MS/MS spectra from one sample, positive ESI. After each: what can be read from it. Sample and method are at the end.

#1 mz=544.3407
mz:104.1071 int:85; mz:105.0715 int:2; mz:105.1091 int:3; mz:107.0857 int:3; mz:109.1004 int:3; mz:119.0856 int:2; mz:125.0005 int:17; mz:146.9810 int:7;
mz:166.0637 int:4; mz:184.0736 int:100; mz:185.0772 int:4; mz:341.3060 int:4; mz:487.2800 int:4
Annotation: Likely the lipid LPC 20:4 (C28H50NO7P, [M+H]+). Retention time: 36.5 min.
Annotated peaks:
104.1071 C5H14NO+
125.0005 C2H6O4P+
184.0736 C5H15NO4P+
341.3060 C21H41O3+

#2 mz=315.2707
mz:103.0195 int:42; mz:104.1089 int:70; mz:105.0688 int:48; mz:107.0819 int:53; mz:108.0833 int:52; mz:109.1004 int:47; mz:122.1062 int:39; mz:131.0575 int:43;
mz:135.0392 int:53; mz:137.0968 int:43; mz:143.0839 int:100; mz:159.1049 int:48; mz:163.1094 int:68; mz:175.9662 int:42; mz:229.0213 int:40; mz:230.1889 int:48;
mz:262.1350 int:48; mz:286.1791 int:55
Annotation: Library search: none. Formula: undetermined. Low-mass fragments fit 107.0819 C3H11N2O2+. Retention time: 35.8 min.

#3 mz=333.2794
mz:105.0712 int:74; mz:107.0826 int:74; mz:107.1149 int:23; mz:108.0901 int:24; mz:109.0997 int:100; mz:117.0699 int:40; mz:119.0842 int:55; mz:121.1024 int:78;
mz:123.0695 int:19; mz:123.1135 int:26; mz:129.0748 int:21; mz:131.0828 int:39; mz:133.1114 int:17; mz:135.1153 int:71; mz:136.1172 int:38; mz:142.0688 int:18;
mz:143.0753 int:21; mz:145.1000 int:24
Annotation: Best ion formula, uncertain: C22H37O2+. Much of the strong signal is not assigned to this ion. Retention time: 36.4 min.

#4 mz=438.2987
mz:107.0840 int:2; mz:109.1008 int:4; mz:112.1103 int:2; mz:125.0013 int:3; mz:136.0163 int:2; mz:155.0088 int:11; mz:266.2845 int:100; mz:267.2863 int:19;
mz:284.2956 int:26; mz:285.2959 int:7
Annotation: The ion is C21H45NO6P+. A better scan would help confirm this. Retention time: 35.9 min.
Annotated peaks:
266.2845 C18H36N+
284.2956 C18H38NO+

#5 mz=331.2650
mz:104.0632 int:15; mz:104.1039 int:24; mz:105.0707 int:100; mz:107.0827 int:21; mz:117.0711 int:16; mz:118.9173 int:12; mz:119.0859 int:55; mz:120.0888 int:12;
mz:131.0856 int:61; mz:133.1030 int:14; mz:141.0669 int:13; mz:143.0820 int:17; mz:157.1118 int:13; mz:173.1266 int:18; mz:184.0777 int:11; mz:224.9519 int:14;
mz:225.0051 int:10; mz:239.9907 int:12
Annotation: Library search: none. Formula: undetermined. Low-mass fragments fit 131.0856 C10H11+, 119.0859 C9H11+. Retention time: 35.8 min.

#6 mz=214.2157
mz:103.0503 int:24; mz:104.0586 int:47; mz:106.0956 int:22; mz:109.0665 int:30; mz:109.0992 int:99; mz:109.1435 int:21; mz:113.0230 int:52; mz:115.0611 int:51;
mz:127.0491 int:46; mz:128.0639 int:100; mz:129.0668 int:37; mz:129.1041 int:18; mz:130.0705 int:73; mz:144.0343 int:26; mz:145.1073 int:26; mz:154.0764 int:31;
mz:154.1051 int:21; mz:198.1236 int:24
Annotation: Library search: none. Formula: undetermined. Retention time: 36.0 min.

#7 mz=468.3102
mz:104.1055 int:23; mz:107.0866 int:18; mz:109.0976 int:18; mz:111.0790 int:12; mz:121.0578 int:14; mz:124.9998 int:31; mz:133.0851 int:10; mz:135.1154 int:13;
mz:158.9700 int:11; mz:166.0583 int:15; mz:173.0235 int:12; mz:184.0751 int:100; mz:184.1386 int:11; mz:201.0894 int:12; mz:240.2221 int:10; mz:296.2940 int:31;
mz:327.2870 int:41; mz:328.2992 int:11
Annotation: Best ion formula, uncertain: C22H47NO7P+. A better scan would help confirm this. Retention time: 36.2 min.

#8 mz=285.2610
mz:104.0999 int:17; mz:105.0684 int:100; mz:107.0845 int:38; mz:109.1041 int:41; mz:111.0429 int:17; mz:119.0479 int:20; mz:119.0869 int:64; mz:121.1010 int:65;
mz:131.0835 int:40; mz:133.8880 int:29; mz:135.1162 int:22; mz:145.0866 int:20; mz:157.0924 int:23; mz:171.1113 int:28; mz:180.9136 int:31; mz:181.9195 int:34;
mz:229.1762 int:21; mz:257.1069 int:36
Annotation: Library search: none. Formula: undetermined. Retention time: 35.8 min.

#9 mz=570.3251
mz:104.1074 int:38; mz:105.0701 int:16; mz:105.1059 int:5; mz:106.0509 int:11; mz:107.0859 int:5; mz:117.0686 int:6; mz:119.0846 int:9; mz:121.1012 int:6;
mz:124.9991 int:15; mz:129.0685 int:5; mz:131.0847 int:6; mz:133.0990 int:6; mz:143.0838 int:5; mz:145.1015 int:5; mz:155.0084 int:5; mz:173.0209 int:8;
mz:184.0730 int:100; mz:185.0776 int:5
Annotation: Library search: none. Formula: undetermined. Low-mass fragments fit 145.1015 C11H13+, 121.1012 C9H13+, 105.0701 C8H9+, 104.1074 C5H14NO+. Commonly read as 104.1074 (choline), though other structures fit. Retention time: 36.0 min.

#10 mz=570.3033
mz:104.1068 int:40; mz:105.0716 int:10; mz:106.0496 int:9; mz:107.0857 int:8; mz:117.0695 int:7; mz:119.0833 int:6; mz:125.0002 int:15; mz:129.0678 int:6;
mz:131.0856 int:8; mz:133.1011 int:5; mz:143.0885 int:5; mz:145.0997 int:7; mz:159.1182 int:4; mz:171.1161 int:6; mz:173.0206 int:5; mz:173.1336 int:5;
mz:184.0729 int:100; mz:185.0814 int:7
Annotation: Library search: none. Formula: undetermined. Low-mass fragments fit 131.0856 C10H11+, 107.0857 C8H11+, 106.0496 C3H8NO3+, 104.1068 C5H14NO+. Commonly read as 104.1068 (choline), though other structures fit. Retention time: 36.1 min.

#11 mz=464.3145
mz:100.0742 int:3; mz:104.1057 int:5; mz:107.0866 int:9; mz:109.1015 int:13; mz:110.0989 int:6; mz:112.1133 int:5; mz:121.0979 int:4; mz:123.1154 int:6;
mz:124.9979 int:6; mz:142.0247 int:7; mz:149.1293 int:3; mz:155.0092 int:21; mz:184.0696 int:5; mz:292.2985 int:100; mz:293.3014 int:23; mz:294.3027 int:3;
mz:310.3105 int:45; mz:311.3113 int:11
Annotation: Best ion formula, uncertain: C23H47NO6P+. A better scan would help confirm this. Retention time: 36.1 min.

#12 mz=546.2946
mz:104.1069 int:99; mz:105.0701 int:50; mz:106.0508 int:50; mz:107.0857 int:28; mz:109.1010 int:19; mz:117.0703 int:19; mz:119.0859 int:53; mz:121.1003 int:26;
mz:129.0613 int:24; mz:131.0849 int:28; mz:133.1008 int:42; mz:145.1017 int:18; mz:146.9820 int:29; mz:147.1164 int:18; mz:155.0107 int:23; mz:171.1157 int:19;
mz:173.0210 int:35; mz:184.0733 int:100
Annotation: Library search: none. Formula: undetermined. Low-mass fragments fit 145.1017 C11H13+, 119.0859 C9H11+, 117.0703 C9H9+, 109.1010 C8H13+, 107.0857 C8H11+, 105.0701 C8H9+, 104.1069 C5H14NO+. Commonly read as 104.1069 (choline), though other structures fit. Retention time: 36.2 min.

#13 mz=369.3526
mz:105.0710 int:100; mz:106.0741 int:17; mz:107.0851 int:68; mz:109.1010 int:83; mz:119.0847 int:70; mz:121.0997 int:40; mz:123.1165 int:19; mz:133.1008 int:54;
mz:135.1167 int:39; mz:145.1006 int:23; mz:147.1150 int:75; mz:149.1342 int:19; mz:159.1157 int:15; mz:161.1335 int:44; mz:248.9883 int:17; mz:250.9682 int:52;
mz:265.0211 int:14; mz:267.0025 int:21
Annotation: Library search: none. Formula: undetermined. Low-mass fragments fit 135.1167 C10H15+, 123.1165 C9H15+, 109.1010 C8H13+. Retention time: 36.0 min.

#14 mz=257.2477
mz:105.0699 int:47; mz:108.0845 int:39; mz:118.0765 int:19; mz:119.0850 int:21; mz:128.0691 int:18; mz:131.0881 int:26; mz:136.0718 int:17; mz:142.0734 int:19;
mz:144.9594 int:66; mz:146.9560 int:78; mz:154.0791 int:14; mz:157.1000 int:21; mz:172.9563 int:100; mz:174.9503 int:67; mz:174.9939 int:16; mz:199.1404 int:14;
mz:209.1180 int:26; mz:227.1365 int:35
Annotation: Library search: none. Formula: undetermined. Retention time: 36.3 min.

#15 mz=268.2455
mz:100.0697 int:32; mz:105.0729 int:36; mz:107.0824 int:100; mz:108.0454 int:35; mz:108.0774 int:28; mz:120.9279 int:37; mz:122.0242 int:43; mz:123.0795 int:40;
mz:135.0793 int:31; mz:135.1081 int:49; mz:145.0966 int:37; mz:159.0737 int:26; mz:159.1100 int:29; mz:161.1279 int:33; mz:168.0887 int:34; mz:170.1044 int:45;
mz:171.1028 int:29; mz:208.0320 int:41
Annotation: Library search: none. Formula: undetermined. Retention time: 36.2 min.

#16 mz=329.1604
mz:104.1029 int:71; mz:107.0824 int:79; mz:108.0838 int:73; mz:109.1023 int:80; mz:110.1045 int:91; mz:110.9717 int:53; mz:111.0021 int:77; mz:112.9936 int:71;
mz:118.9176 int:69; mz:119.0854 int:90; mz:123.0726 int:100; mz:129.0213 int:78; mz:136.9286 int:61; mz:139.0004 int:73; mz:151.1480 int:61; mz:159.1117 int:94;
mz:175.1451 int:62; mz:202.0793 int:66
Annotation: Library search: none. Formula: undetermined. Low-mass fragments fit 151.1480 C11H19+, 119.0854 C9H11+. Retention time: 36.2 min.

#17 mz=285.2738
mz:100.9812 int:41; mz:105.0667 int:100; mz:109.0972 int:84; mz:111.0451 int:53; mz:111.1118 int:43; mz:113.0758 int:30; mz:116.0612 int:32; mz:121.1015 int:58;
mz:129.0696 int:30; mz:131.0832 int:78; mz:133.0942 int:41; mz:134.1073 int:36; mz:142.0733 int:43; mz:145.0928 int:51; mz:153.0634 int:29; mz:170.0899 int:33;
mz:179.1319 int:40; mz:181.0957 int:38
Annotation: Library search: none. Formula: undetermined. Retention time: 36.3 min.

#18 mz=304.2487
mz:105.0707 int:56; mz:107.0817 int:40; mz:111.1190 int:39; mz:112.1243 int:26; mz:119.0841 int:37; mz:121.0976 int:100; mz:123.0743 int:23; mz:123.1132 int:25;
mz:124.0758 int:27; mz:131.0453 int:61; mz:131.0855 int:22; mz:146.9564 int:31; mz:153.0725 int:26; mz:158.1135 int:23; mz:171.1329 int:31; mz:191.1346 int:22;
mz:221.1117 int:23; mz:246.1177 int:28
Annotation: Best ion formula, uncertain: C16H34NO4+. A better scan would help confirm this. Much of the strong signal is not assigned to this ion. Retention time: 36.2 min.

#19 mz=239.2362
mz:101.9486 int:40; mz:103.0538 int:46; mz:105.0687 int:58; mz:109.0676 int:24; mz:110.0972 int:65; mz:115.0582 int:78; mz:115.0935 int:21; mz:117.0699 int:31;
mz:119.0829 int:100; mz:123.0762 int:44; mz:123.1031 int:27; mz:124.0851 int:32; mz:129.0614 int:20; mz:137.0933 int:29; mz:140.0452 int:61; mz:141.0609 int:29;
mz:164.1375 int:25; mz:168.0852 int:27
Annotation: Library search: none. Formula: undetermined. Retention time: 36.4 min.

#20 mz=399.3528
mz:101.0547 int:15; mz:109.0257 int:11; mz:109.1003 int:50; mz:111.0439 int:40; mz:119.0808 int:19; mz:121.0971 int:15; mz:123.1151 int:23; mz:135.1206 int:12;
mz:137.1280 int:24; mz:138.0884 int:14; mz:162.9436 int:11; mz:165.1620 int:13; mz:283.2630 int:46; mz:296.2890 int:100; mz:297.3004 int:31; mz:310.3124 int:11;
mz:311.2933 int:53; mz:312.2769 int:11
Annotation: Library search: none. Formula: undetermined. Low-mass fragments fit 121.0971 C4H13N2O2+, 111.0439 C6H7O2+. Retention time: 35.7 min.

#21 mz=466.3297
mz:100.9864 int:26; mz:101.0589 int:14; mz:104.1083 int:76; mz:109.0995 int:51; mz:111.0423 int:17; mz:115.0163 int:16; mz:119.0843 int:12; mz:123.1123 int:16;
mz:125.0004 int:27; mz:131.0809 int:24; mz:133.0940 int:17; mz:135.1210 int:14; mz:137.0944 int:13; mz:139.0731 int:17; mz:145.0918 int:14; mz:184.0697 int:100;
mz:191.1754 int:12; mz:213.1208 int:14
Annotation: Best ion formula, uncertain: C23H49NO6P+. A better scan would help confirm this. Much of the strong signal is not assigned to this ion. Retention time: 36.4 min.

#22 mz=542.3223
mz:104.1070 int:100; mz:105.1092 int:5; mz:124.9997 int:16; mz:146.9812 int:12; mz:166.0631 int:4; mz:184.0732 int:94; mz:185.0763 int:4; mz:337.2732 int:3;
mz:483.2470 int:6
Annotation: Likely the lipid LPC 20:5 (C28H48NO7P, [M+H]+). Retention time: 35.9 min.
Annotated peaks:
104.1070 C5H14NO+
124.9997 C2H6O4P+
184.0732 C5H15NO4P+

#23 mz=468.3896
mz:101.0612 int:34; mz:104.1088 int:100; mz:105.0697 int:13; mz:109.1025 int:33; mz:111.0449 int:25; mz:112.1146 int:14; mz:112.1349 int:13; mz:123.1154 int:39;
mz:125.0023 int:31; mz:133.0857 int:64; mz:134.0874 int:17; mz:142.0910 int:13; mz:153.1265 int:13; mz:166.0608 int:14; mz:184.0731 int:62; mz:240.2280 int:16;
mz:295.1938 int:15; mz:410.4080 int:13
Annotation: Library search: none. Formula: undetermined. Low-mass fragments fit 166.0608 C7H8N3O2+, 133.0857 C6H13O3+, 105.0697 C8H9+. Commonly read as 133.0857 (polyethylene glycol unit), though other structures fit. Retention time: 36.5 min.

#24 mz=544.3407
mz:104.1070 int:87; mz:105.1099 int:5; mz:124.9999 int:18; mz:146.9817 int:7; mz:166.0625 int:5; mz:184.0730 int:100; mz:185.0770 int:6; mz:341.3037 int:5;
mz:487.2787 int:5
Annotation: Likely the lipid LPC 20:4 (C28H50NO7P, [M+H]+). Retention time: 35.9 min.
Annotated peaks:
104.1070 C5H14NO+
124.9999 C2H6O4P+
166.0625 C5H13NO3P+
184.0730 C5H15NO4P+

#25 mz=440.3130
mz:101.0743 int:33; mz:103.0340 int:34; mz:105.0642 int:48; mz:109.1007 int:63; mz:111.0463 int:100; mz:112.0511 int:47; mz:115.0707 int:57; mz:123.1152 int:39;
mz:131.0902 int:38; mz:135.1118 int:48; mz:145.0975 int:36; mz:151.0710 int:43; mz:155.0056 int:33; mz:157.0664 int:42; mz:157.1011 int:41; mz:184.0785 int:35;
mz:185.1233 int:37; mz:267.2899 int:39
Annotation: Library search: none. Formula: undetermined. Low-mass fragments fit 157.1011 C12H13+, 145.0975 C6H13N2O2+. Retention time: 36.1 min.

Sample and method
Listed for the study as a whole: rat, mouse
Mass spectrometer: 6530 QTOF/MS
Preparation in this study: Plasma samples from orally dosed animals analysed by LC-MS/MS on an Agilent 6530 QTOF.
This injection: time: 2 h; material: plasma
Dataset: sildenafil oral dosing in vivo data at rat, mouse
Tags: sildenafil, in vivo, oral dosing, rat, mouse
